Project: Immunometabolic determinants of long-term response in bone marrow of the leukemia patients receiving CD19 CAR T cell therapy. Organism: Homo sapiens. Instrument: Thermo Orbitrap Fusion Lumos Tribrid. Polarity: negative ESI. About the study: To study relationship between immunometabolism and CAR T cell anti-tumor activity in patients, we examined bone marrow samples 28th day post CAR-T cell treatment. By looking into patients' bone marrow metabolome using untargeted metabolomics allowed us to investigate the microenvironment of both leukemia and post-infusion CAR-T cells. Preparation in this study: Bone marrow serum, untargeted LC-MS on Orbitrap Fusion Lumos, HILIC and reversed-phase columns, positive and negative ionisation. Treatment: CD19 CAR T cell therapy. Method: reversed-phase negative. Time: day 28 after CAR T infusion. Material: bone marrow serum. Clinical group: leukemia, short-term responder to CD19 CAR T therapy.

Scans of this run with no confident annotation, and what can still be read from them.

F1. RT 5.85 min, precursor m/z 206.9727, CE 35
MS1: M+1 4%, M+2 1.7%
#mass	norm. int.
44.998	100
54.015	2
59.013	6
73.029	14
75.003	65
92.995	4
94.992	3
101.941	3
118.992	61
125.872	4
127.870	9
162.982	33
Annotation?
Precursor loses CO2 to 162.982.

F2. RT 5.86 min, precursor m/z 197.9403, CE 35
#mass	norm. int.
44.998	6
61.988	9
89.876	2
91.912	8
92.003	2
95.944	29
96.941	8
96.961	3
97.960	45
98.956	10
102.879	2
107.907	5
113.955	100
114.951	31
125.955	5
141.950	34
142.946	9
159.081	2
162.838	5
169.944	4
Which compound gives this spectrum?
Reads as inorganic or metal-containing ion. Confidence 0.80.

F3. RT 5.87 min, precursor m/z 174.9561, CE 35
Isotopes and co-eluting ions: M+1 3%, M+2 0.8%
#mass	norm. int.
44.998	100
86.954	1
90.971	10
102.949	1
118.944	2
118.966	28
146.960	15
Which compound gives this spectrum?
Reads as inorganic or metal-containing ion. Confidence 0.80.

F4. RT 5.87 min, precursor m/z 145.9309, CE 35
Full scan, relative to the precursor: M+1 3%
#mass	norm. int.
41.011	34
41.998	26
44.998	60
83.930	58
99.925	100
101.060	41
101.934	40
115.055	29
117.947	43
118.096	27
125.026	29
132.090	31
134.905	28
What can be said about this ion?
Reads as inorganic or metal-containing ion. A better scan would help confirm this. Confidence 0.78.

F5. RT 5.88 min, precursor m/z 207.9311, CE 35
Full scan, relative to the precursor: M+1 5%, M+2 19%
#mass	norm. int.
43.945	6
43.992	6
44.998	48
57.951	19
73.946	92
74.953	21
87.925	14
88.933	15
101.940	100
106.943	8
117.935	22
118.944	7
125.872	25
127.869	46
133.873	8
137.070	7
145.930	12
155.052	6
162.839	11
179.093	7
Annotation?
Reads as inorganic or metal-containing ion. Confidence 0.80.

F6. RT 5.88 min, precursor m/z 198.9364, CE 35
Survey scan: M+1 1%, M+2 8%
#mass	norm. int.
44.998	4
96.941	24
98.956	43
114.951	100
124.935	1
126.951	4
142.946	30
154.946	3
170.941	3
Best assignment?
Reads as inorganic or metal-containing ion. Confidence 0.80.

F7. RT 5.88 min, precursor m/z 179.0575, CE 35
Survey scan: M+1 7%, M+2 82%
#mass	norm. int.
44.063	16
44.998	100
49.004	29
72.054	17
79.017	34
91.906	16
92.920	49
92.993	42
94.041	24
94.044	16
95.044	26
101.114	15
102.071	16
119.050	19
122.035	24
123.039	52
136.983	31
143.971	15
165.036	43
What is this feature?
C7H7N4O2-; most likely C7H8N4O2 as [M-H]-. No structure assigned. Some main peaks are unassigned, so the spectrum may be mixed.

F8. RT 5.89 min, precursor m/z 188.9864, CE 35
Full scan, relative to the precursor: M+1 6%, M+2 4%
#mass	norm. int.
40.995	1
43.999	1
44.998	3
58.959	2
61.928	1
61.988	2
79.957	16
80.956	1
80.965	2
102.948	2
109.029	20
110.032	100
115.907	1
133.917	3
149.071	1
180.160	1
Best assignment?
C6H5O5S-; most likely C6H6O5S as [M-H]-. No structure assigned. Some main peaks are unassigned, so the spectrum may be mixed.

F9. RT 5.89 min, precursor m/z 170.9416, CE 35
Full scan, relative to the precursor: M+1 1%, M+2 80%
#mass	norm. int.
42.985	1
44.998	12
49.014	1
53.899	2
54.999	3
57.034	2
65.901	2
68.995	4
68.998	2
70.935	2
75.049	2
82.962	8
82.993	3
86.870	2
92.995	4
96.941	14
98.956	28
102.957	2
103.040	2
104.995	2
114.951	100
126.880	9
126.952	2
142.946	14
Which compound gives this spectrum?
Reads as inorganic or metal-containing ion. Confidence 0.80.

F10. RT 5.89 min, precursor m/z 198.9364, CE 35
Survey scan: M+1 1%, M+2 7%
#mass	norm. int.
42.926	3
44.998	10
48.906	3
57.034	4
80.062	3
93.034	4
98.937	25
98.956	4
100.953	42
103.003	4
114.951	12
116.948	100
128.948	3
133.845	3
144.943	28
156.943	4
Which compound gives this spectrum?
Reads as inorganic or metal-containing ion. Confidence 0.80.

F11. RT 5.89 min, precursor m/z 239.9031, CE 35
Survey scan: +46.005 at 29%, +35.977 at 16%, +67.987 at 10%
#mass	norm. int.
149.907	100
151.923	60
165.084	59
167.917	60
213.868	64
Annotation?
Reads as inorganic or metal-containing ion. Confidence 0.65.

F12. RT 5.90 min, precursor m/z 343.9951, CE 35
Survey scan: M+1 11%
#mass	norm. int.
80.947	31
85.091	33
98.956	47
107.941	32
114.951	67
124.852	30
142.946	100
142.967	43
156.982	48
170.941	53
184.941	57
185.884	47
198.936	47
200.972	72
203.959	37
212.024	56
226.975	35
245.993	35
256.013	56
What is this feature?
Reads as inorganic or metal-containing ion. Confidence 0.80.

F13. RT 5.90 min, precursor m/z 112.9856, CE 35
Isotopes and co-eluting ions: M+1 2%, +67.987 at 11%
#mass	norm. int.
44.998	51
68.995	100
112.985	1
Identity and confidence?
[M-H]- of C2HF3O2, probably Trifluoroacetic acid, O=C(O)C(F)(F)F. Confidence 0.81.
Ranked candidates for C2HF3O2 [M-H]-: Trifluoroacetic acid, O=C(O)C(F)(F)F (0.81) | something else (0.19)
Annotated peaks: 112.985: C2F3O2- (precursor) | 68.995: CF3- loss of CO2

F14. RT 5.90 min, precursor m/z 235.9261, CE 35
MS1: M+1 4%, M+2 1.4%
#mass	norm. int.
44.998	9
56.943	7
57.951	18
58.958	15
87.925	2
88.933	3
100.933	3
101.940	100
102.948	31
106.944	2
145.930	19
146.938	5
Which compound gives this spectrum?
Reads as inorganic or metal-containing ion. Confidence 0.80.

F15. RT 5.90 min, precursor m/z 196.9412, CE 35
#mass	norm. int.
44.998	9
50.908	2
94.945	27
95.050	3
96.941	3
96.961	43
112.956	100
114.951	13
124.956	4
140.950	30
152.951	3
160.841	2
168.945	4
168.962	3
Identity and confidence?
Reads as inorganic or metal-containing ion. Confidence 0.80.

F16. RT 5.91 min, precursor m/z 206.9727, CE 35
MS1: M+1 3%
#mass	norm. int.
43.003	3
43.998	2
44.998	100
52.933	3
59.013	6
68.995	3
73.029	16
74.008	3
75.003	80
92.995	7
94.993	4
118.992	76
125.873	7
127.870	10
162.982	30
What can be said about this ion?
Precursor loses CO2 to 162.982.
